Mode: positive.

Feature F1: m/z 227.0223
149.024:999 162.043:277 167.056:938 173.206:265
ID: Reads as siloxane background ion. The spectrum may be mixed. RT = 3.6 min

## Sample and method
Species: Homo sapiens
MS platform: Thermo Scientific Q Exactive Orbitrap
Clinical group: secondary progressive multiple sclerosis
Method: lipidomics positive mode
Treatment: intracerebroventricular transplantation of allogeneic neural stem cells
Material: cerebrospinal fluid
Time: 12 months after transplantation
Sample: time group: FU12
Data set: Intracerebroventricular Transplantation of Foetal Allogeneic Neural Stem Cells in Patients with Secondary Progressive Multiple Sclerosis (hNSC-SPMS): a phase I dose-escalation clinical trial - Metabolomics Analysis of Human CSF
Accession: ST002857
